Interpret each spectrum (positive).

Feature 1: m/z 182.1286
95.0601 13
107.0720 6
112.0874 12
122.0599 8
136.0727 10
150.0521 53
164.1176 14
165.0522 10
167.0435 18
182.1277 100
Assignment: Tentative composition C9H16N3O+. A better scan would help confirm this. Retention 0.6 min.

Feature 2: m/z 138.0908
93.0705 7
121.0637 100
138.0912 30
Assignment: The ion is C8H12NO+. A better scan would help confirm this. Estimated probability 0.98. Retention 0.6 min.
Peak assignments: 121.0637 C8H9O+ (NH3 lost) | 138.0912 C8H12NO+ precursor

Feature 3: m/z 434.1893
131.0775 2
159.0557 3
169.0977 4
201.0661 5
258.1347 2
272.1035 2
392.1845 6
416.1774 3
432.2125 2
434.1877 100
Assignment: Losses from the precursor: H2O to 416.1774. Formula: undetermined. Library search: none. Retention 0.6 min.

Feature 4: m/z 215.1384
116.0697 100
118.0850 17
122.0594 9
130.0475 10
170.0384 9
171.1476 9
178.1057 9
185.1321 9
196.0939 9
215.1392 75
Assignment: Tentative composition C10H19N2O3+. Likely class: Carboxylic acids and derivatives. Estimated probability 0.68. Retention 0.6 min.
Peak assignments: 116.0697 C5H10NO2+ (C5H9NO lost) | 118.0850 C5H12NO2+ (C5H7NO lost) | 122.0594 C7H8NO+ (C3H11NO2 lost) | 171.1476 C9H19N2O+ (CO2 lost) | 215.1392 C10H19N2O3+ precursor

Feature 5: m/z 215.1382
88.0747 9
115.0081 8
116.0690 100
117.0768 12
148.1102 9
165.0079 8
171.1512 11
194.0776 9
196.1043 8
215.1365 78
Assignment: The ion is C10H19N2O3+. A better scan would help confirm this. Retention 0.6 min.

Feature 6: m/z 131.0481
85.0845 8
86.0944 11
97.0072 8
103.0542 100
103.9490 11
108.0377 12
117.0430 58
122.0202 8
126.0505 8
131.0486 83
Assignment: Tentative composition C9H7O+. Estimated probability 0.72. Retention 0.7 min.
Peak assignments: 103.0542 C8H7+ (CO lost) | 131.0486 C9H7O+ precursor

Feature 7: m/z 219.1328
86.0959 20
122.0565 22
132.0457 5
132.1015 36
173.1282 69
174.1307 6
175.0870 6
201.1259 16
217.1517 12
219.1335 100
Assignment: Tentative composition C9H19N2O4+. Likely class: Carboxylic acids and derivatives. Estimated probability 0.59. Retention 0.7 min.
Peak assignments: 86.0959 C5H12N+ | 132.1015 C6H14NO2+ (C3H5NO2 lost) | 173.1282 C8H17N2O2+ (CH2O2 lost) | 219.1335 C9H19N2O4+ precursor
Possible structures for C9H18N2O4 [M+H]+ (probability): Serylleucine, CC(C)CC(NC(=O)C(N)CO)C(=O)O (14%) | CC(C)CC(NC(=O)C(O)CN)C(=O)O (9%) | something else (77%)

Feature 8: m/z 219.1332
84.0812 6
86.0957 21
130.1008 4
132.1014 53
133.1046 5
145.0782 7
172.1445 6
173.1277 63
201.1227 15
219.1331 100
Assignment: Tentatively Serylleucine, CC(C)CC(NC(=O)C(N)CO)C(=O)O or a related isomer (C9H18N2O4, [M+H]+). Likely class: Carboxylic acids and derivatives. A better scan would help confirm this. Estimated probability 0.54. Retention 0.7 min.
Peak assignments: 84.0812 C5H10N+ | 86.0957 C5H12N+ | 132.1014 C6H14NO2+ (C3H5NO2 lost) | 173.1277 C8H17N2O2+ (CH2O2 lost) | 201.1227 C9H17N2O3+ (H2O lost) | 219.1331 C9H19N2O4+ precursor
Possible structures for C9H18N2O4 [M+H]+ (probability): Serylleucine, CC(C)CC(NC(=O)C(N)CO)C(=O)O (19%) | CC(C)CC(NC(=O)C(O)CN)C(=O)O (3%) | something else (78%)

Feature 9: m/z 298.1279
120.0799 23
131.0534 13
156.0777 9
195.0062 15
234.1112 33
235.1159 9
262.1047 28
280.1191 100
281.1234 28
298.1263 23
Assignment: The ion is C14H20NO6+. Retention 0.8 min.

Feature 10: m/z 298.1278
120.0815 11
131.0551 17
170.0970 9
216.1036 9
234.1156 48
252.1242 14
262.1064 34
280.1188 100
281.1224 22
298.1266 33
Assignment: The ion is C14H20NO6+. A better scan would help confirm this. Retention 0.8 min.

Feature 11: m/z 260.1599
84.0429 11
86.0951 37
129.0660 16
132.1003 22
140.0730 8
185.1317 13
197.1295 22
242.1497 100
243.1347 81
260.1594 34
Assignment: C11H22N3O4+; most likely C11H21N3O4 as [M+H]+. No structure assigned. A better scan would help confirm this. Estimated probability 0.71. Retention 0.8 min.
Peak assignments: 86.0951 C5H12N+ | 129.0660 C5H9N2O2+ | 132.1003 C6H14NO2+ | 242.1497 C11H20N3O3+ (H2O lost) | 260.1594 C11H22N3O4+ precursor

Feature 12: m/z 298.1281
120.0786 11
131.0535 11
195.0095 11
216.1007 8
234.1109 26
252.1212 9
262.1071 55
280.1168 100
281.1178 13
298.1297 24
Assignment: C14H20NO6+; most likely C14H19NO6 as [M+H]+. No structure assigned. Likely class: Carboxylic acids and derivatives. A better scan would help confirm this. Estimated probability 0.92. Retention 0.8 min.
Peak assignments: 216.1007 C13H14NO2+ (CH6O4 lost) | 234.1109 C13H16NO3+ (CH2O2 + H2O lost) | 252.1212 C13H18NO4+ (CH2O2 lost) | 262.1071 C14H16NO4+ (2 H2O lost) | 280.1168 C14H18NO5+ (H2O lost) | 298.1297 C14H20NO6+ precursor
Possible structures for C14H19NO6 [M+H]+ (probability): O=C(O)C(Cc1ccccc1)NCC1(O)OCC(O)C1O (20%) | O=C(O)C(Cc1ccccc1)NCC(=O)C(O)C(O)CO (9%) | something else (71%)

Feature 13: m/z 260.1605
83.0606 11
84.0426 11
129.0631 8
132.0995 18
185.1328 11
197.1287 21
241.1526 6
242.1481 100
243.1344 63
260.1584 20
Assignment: Tentative composition C11H22N3O4+. A better scan would help confirm this. Retention 0.8 min.

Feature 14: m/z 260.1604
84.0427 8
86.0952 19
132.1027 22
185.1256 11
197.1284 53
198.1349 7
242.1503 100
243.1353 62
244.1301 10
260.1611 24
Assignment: Tentative composition C11H22N3O4+. A better scan would help confirm this. Retention 0.8 min.

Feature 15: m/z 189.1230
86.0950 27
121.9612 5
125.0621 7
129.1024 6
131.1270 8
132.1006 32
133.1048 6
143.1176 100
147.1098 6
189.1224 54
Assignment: C8H17N2O3+; most likely C8H16N2O3 as [M+H]+. No structure assigned. Likely class: Carboxylic acids and derivatives. A better scan would help confirm this. Estimated probability 0.93. Retention 0.8 min.
Peak assignments: 86.0950 C5H12N+ | 129.1024 C6H13N2O+ (C2H4O2 lost) | 132.1006 C6H14NO2+ (C2H3NO lost) | 143.1176 C7H15N2O+ (CH2O2 lost) | 189.1224 C8H17N2O3+ precursor
Possible structures for C8H16N2O3 [M+H]+ (probability): Gly-Ile, CCC(C)C(NC(=O)CN)C(=O)O (15%) | something else (85%)

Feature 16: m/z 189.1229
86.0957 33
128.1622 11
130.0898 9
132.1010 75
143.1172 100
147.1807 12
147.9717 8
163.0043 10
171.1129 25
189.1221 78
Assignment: [M+H]+ of C8H16N2O3; probably Gly-Leu, CC(C)CC(NC(=O)CN)C(=O)O or a near isomer. Likely class: Carboxylic acids and derivatives. A better scan would help confirm this. Estimated probability 0.76. Retention 0.8 min.
Peak assignments: 86.0957 C5H12N+ | 132.1010 C6H14NO2+ (C2H3NO lost) | 143.1172 C7H15N2O+ (CH2O2 lost) | 171.1129 C8H15N2O2+ (H2O lost) | 189.1221 C8H17N2O3+ precursor
Possible structures for C8H16N2O3 [M+H]+ (probability): Gly-Leu, CC(C)CC(NC(=O)CN)C(=O)O (76%) | Gly-Ile, CCC(C)C(NC(=O)CN)C(=O)O (3%) | something else (21%)

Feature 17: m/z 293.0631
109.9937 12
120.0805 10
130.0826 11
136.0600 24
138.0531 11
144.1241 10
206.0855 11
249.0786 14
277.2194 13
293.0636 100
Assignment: Formula: undetermined. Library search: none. Retention 0.9 min.

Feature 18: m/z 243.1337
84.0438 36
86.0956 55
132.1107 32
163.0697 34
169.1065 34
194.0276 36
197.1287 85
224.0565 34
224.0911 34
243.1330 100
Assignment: Tentative composition C11H19N2O4+. Retention 0.9 min.

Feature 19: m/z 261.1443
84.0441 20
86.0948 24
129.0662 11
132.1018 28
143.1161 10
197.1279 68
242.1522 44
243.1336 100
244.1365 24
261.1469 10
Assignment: C11H21N2O5+; most likely C11H20N2O5 as [M+H]+. No structure assigned. A better scan would help confirm this. Estimated probability 0.92. Retention 0.9 min.
Peak assignments: 84.0441 C4H6NO+ | 132.1018 C6H14NO2+ | 197.1279 C10H17N2O2+ (CH2O2 + H2O lost) | 243.1336 C11H19N2O4+ (H2O lost)
Possible structures for C11H20N2O5 [M+H]+ (probability): gamma-Glutamylleucine, CC(C)CC(NC(=O)CCC(N)C(=O)O)C(=O)O (30%) | glutamylisoleucine, CCC(C)C(NC(=O)C(N)CCC(=O)O)C(=O)O (6%) | something else (64%)

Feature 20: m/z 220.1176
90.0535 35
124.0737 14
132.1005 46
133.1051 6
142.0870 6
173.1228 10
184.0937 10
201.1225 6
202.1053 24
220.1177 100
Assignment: C9H18NO5+; most likely C9H17NO5 as [M+H]+. No structure assigned. Retention 0.9 min.

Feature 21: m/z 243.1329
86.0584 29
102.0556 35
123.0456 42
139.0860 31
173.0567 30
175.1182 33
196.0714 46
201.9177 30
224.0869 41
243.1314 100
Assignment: The ion is C11H19N2O4+. A better scan would help confirm this. Retention 0.9 min.

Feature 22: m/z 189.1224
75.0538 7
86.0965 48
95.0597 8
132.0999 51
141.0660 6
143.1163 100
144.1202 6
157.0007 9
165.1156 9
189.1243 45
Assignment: Tentatively Gly-Leu, CC(C)CC(NC(=O)CN)C(=O)O or a related isomer (C8H16N2O3, [M+H]+). Likely class: Carboxylic acids and derivatives. A better scan would help confirm this. Estimated probability 0.67. Retention 0.9 min.
Peak assignments: 86.0965 C5H12N+ | 95.0597 C5H7N2+ (C3H10O3 lost) | 141.0660 C6H9N2O2+ (C2H8O lost) | 143.1163 C7H15N2O+ (CH2O2 lost) | 189.1243 C8H17N2O3+ precursor
Possible structures for C8H16N2O3 [M+H]+ (probability): Gly-Leu, CC(C)CC(NC(=O)CN)C(=O)O (67%) | Gly-Ile, CCC(C)C(NC(=O)CN)C(=O)O (3%) | something else (30%)

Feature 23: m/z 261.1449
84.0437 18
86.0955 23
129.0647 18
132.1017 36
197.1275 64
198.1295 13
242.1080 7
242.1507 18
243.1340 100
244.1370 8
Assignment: C11H21N2O5+; most likely C11H20N2O5 as [M+H]+. No structure assigned. A better scan would help confirm this. Estimated probability 0.89. Retention 0.9 min.
Peak assignments: 84.0437 C4H6NO+ | 86.0955 C5H12N+ | 129.0647 C5H9N2O2+ | 132.1017 C6H14NO2+ | 197.1275 C10H17N2O2+ (CH2O2 + H2O lost)
Possible structures for C11H20N2O5 [M+H]+ (probability): gamma-Glutamylleucine, CC(C)CC(NC(=O)CCC(N)C(=O)O)C(=O)O (30%) | glutamylisoleucine, CCC(C)C(NC(=O)C(N)CCC(=O)O)C(=O)O (5%) | something else (65%)

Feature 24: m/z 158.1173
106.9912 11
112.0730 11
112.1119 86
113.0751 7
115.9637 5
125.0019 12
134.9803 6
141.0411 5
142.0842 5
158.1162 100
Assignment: C8H16NO2+; most likely C8H15NO2 as [M+H]+. No structure assigned. Likely class: Carboxylic acids and derivatives. A better scan would help confirm this. Estimated probability 0.89. Retention 0.9 min.
Peak assignments: 112.1119 C7H14N+ (CH2O2 lost) | 158.1162 C8H16NO2+ precursor

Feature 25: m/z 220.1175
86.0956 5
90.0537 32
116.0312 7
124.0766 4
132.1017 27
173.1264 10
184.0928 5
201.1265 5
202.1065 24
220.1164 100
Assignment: C9H18NO5+; most likely C9H17NO5 as [M+H]+. No structure assigned. A better scan would help confirm this. Estimated probability 0.71. Retention 0.9 min.
Peak assignments: 86.0956 C5H12N+ | 90.0537 C3H8NO2+ | 132.1017 C6H14NO2+ (C3H4O3 lost) | 202.1065 C9H16NO4+ (H2O lost) | 220.1164 C9H18NO5+ precursor
Possible structures for C9H17NO5 [M+H]+ (probability): pantothenic acid, CC(C)(CO)C(O)C(=O)NCCC(=O)O (32%) | something else (68%)

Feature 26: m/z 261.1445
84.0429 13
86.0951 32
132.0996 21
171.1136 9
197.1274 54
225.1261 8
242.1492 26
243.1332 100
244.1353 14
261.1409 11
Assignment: C11H21N2O5+; most likely C11H20N2O5 as [M+H]+. No structure assigned. A better scan would help confirm this. Estimated probability 0.92. Retention 0.9 min.
Peak assignments: 86.0951 C5H12N+ | 197.1274 C10H17N2O2+ (CH2O2 + H2O lost) | 243.1332 C11H19N2O4+ (H2O lost) | 261.1409 C11H21N2O5+ precursor
Possible structures for C11H20N2O5 [M+H]+ (probability): gamma-Glutamylleucine, CC(C)CC(NC(=O)CCC(N)C(=O)O)C(=O)O (30%) | glutamylisoleucine, CCC(C)C(NC(=O)C(N)CCC(=O)O)C(=O)O (6%) | something else (64%)

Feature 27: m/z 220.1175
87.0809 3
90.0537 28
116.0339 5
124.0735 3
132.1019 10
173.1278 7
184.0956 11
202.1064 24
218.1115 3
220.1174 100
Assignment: C9H18NO5+; most likely C9H17NO5 as [M+H]+. No structure assigned. A better scan would help confirm this. Estimated probability 0.71. Retention 0.9 min.
Peak assignments: 87.0809 C5H11O+ | 90.0537 C3H8NO2+ | 116.0339 C4H6NO3+ | 132.1019 C6H14NO2+ (C3H4O3 lost) | 184.0956 C9H14NO3+ (2 H2O lost) | 202.1064 C9H16NO4+ (H2O lost) | 220.1174 C9H18NO5+ precursor
Possible structures for C9H17NO5 [M+H]+ (probability): pantothenic acid, CC(C)(CO)C(O)C(=O)NCCC(=O)O (32%) | something else (68%)

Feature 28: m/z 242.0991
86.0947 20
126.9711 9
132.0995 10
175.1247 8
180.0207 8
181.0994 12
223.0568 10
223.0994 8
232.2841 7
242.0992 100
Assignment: The ion is C9H17NNaO5+. Another ion of the same compound would help confirm this. Retention 0.9 min.

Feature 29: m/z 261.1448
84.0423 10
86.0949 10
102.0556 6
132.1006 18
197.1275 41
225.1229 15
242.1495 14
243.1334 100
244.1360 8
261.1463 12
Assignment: C11H21N2O5+; most likely C11H20N2O5 as [M+H]+. No structure assigned. A better scan would help confirm this. Estimated probability 0.85. Retention 0.9 min.
Peak assignments: 132.1006 C6H14NO2+ | 197.1275 C10H17N2O2+ (CH2O2 + H2O lost) | 225.1229 C11H17N2O3+ (2 H2O lost) | 243.1334 C11H19N2O4+ (H2O lost) | 261.1463 C11H21N2O5+ precursor
Possible structures for C11H20N2O5 [M+H]+ (probability): gamma-Glutamylleucine, CC(C)CC(NC(=O)CCC(N)C(=O)O)C(=O)O (20%) | something else (80%)

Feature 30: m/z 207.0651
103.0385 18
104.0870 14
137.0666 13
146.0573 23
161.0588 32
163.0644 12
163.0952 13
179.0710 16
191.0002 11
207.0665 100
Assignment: Losses from the precursor: CH2O2 to 161.0588. Formula: undetermined. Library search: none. Retention 1.0 min.

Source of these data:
Organism: Homo sapiens
Mass spectrometer: maXis impact HD
Study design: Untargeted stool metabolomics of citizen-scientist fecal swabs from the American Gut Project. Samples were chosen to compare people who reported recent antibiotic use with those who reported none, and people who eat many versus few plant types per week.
Extract: 90% ethanol-water
Method: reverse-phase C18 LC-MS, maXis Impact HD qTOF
Material: stool (fecal swab)
Title: American Gut Phase 1 - Metabolomics
Repository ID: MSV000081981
